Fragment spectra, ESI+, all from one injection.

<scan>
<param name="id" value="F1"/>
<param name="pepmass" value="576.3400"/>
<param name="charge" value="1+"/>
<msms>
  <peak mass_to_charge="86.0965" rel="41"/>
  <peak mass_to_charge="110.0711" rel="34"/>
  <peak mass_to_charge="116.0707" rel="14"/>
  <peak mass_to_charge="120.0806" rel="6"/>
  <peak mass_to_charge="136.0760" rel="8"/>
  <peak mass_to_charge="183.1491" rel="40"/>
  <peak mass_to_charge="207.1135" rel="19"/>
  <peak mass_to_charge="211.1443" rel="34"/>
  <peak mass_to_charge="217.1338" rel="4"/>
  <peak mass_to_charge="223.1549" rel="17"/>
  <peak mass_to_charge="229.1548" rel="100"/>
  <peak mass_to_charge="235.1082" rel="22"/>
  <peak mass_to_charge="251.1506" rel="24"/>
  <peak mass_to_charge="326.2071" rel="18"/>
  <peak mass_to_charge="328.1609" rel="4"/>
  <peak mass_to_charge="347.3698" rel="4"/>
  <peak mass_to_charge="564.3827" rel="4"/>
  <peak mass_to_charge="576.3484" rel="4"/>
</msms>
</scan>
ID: Ion formula probably C29H46N5O7+. It comes off at 165 s.
Fragment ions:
- 86.0965: C5H12N+
- 110.0711: C5H8N3+
- 116.0707: C5H10NO2+
- 120.0806: C8H10N+
- 136.0760: C8H10NO+
- 183.1491: C10H19N2O+
- 207.1135: C11H15N2O2+
- 211.1443: C11H19N2O2+
- 229.1548: C11H21N2O3+
- 235.1082: C12H15N2O3+
- 251.1506: C12H19N4O2+
- 326.2071: C16H28N3O4+
- 328.1609: C13H22N5O5+

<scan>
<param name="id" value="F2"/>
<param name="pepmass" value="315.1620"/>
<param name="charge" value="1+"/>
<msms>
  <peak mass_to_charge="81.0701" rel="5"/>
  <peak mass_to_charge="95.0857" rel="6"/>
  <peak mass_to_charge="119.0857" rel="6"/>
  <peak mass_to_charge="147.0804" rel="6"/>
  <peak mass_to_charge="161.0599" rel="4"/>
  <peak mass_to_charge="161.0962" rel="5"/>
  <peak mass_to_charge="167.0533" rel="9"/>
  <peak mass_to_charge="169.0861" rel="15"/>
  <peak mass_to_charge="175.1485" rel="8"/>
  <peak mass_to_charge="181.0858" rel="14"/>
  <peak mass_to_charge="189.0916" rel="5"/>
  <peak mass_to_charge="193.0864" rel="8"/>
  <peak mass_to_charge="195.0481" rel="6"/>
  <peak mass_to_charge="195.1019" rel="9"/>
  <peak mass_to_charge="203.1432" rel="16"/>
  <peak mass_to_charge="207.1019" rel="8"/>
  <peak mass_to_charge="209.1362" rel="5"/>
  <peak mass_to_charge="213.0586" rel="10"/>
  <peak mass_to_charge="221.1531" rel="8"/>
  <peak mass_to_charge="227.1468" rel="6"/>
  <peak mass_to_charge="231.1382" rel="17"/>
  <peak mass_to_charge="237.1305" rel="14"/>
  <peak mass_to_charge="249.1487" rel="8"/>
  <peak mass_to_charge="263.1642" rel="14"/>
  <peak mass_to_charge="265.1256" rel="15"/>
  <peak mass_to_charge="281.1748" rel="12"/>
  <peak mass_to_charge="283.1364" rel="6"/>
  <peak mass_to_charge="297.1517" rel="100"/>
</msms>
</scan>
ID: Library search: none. Ranked ion formulas (unconfirmed): C16H27O4S+ 0.61. Assuming C16H27O4S+: main product ions: 297.1517 C16H25O3S+, 283.1364 C15H23O3S+, 281.1748 C16H25O4+, 265.1256 C15H21O2S+, 263.1642 C16H23O3+, 249.1487 C15H21O3+, 237.1305 C14H21OS+, 231.1382 C15H19O2+, 227.1468 C13H23OS+, 221.1531 C14H21O2+, 213.0586 C10H13O3S+, 209.1362 C13H21S+, 207.1019 C12H15O3+, 203.1432 C14H19O+, 195.1019 C11H15O3+, 193.0864 C11H13O3+, 181.0858 C10H13O3+, 175.1485 C13H19+, 169.0861 C9H13O3+, 167.0533 C9H11OS+, 161.0962 C11H13O+, 161.0599 C10H9O2+, 147.0804 C10H11O+, 119.0857 C9H11+, 95.0857 C7H11+, 81.0701 C6H9+. Mass differences fit H2O to 297.1517, H2S to 281.1748. It comes off at 246 s.

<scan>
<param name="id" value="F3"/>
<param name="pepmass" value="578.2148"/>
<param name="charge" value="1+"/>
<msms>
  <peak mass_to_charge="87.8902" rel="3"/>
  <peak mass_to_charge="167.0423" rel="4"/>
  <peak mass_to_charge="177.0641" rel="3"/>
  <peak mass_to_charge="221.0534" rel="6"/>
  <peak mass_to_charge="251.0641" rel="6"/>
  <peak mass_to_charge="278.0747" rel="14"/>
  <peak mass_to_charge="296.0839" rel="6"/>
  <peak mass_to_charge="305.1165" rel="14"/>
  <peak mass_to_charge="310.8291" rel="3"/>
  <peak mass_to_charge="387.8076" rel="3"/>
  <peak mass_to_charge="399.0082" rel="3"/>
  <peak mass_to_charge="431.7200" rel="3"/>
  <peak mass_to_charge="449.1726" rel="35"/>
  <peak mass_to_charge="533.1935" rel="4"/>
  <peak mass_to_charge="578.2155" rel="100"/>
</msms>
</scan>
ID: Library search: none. No confident formula. Mass differences fit CH3NO to 533.1935, C5H7NO3 to 449.1726. It comes off at 233 s.

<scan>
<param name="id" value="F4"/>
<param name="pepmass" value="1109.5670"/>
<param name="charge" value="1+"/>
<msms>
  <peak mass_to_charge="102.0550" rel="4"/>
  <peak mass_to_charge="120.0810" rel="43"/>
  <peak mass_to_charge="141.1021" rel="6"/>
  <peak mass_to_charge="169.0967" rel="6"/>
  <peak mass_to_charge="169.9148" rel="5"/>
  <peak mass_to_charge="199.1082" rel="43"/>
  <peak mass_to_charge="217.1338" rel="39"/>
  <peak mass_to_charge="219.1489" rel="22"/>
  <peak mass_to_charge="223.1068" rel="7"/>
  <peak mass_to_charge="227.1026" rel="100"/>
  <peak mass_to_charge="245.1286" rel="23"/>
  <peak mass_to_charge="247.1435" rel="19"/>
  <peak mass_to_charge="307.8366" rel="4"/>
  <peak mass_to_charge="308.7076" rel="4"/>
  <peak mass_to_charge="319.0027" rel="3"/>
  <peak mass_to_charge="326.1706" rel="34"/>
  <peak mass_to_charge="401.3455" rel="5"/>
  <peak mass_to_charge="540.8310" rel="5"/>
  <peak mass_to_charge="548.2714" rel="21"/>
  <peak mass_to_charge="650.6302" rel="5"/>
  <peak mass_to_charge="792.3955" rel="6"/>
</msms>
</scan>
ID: Ion C57H77N10O13+, likely [M+H]+ of C57H76N10O13; structure open. It comes off at 209 s.
Candidates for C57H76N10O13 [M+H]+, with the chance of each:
- CC(NC(=O)C(NC(=O)C(N)Cc1ccccc1)C(C)C)C(=O)N1CCCC1C(=O)NC(Cc1ccccc1)C(=O)N1CCCC1C(=O)NC(CCC(=O)O)C(=O)NC(C(=O)NC(Cc1ccccc1)C(=O)NCC(=O)O)C(C)C (0.22)
- other (0.78)
Fragment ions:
- 102.0550: C4H8NO2+
- 120.0810: C8H10N+
- 141.1021: C7H13N2O+
- 169.0967: C8H13N2O2+
- 199.1082: C9H15N2O3+
- 217.1338: C13H17N2O+
- 219.1489: C13H19N2O+
- 227.1026: C10H15N2O4+
- 245.1286: C14H17N2O2+
- 247.1435: C14H19N2O2+
- 326.1706: C15H24N3O5+
- 401.3455: C17H41N10O+

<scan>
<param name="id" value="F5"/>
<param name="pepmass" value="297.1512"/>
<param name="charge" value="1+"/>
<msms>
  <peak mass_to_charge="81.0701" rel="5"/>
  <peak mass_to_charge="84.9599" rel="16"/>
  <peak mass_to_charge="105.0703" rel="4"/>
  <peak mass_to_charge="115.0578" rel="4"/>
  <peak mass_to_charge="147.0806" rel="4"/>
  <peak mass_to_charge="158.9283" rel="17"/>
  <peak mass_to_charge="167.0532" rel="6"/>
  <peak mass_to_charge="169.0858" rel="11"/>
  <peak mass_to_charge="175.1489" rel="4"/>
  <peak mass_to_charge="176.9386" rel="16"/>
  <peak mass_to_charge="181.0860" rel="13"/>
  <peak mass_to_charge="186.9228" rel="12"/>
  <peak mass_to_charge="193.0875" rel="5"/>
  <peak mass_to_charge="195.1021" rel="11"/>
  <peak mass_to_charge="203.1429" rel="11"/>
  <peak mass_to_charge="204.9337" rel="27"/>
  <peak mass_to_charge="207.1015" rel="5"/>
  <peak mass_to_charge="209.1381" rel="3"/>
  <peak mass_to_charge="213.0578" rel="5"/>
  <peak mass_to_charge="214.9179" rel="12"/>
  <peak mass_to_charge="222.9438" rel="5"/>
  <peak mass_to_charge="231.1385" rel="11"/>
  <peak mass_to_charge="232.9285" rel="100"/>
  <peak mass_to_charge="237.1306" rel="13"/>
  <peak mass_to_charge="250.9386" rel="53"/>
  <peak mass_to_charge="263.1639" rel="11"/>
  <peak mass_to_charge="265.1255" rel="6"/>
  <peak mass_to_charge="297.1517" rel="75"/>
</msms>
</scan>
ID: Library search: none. No confident formula. Mass differences fit H2S to 263.1639, C2H4O2 to 237.1306. It comes off at 246 s.

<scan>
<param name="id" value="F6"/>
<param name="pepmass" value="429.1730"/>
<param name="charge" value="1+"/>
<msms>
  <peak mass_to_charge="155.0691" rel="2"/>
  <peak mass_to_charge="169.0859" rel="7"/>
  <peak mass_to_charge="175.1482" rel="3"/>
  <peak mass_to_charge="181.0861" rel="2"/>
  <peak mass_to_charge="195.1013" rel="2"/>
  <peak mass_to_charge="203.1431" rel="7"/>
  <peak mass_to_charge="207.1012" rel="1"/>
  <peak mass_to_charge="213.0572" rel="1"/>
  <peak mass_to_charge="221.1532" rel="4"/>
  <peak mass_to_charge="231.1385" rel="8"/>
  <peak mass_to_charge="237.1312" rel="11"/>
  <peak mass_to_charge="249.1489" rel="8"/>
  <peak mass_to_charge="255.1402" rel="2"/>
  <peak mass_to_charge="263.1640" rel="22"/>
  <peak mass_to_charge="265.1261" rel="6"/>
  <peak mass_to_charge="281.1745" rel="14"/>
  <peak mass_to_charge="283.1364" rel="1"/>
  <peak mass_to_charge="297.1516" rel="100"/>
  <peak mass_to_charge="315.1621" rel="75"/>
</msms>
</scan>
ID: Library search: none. Ranked ion formulas (unconfirmed): C24H29O5S+ 0.37. It comes off at 246 s.

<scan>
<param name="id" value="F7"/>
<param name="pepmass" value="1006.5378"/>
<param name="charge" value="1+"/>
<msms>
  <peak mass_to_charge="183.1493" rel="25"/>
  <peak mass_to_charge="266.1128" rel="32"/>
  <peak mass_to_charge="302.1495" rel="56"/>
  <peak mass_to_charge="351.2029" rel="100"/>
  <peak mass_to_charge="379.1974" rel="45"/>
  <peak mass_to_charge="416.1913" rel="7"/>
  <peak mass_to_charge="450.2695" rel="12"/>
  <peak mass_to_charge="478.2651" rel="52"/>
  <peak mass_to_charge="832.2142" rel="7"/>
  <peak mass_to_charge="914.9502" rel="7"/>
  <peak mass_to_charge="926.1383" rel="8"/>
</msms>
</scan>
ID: Ion formula probably C49H77KN9O11+. Another ion of the same compound would help confirm this. It comes off at 204 s.
Fragment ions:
- 183.1493: C10H19N2O+

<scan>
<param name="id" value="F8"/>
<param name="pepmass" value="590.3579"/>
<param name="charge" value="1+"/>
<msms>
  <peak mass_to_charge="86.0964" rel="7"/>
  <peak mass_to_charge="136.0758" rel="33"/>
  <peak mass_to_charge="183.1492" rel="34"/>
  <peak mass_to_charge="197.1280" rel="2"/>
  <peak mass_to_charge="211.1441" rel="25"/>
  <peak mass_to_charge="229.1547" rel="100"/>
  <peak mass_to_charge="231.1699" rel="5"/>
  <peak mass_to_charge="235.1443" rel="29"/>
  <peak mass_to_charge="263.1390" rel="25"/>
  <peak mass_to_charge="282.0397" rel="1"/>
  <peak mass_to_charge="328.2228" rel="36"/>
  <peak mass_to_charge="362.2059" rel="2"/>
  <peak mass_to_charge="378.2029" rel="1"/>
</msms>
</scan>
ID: Ion C30H48N5O7+, likely [M+H]+ of C30H47N5O7; structure open. It comes off at 162 s.
Candidates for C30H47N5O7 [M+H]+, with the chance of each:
- CC(C)CC(NC(=O)C1CCCN1C(=O)C(NC(=O)C(N)Cc1ccc(O)cc1)C(C)C)C(=O)NC(C(=O)O)C(C)C (in silico) (0.06)
- CCC(C)C(NC(=O)C1CCCN1C(=O)C(NC(=O)C(N)Cc1ccc(O)cc1)C(C)C)C(=O)NC(C(=O)O)C(C)C (in silico) (0.04)
- other (0.90)
Fragment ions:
- 86.0964: C5H12N+
- 136.0758: C8H10NO+
- 183.1492: C10H19N2O+
- 211.1441: C11H19N2O2+
- 229.1547: C11H21N2O3+
- 231.1699: C11H23N2O3+
- 235.1443: C13H19N2O2+
- 263.1390: C14H19N2O3+
- 328.2228: C16H30N3O4+

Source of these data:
The study covers: Pseudomonas, Bacillus
Mass spectrometer: Q Exactive
Run details: time: 24 hours; medium: LB
Project: Pseud Bac timecourse
